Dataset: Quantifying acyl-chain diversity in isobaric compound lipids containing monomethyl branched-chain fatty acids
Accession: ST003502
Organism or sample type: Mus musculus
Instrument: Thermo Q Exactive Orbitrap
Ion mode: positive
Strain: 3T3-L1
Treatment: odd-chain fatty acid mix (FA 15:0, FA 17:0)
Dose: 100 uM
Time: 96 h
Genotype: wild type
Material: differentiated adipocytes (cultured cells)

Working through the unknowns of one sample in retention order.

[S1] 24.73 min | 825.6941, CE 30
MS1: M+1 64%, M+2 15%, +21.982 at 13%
67.0542:11 (C5H7+)
69.0698:12 (C5H9+)
71.0853:11 (C5H11+)
81.0697:19 (C6H9+)
83.0854:13 (C6H11+)
92.0111:7
95.0854:19 (C7H11+)
97.1010:12 (C7H13+)
109.1008:9 (C8H13+)
111.1170:6 (C8H15+)
121.1007:8 (C9H13+)
123.1170:6 (C9H15+)
135.1163:10 (C10H15+)
547.4678:13 (C33H64NaO4+)
549.4850:26
569.4523:15 (C35H62NaO4+)
571.4690:31
825.6879:100 (C51H94NaO6+ precursor)
Identity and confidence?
Ion formula probably C51H94NaO6+.

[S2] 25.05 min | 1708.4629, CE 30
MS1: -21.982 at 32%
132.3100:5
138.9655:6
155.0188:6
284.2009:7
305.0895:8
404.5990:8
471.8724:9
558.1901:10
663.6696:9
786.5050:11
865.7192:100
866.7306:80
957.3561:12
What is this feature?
Ion formula probably C108H196NaO12+. Another ion of the same compound would help confirm this. Some main peaks are unassigned, so the spectrum may be mixed.

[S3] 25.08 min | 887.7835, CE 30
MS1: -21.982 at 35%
67.0540:44 (C5H7+)
69.0698:39 (C5H9+)
81.0696:86 (C6H9+)
83.0854:42 (C6H11+)
92.0121:25
93.0698:20 (C7H9+)
95.0854:100 (C7H11+)
109.1008:45 (C8H13+)
121.1009:36 (C9H13+)
135.1165:33 (C10H15+)
137.1317:21 (C10H17+)
149.1319:27 (C11H17+)
562.4846:25
564.5019:23
588.5042:24
590.5197:34
602.5192:34
616.5328:22
Identity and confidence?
Ion formula probably C55H103N2O6+. Another ion of the same compound would help confirm this. (p = 0.75)
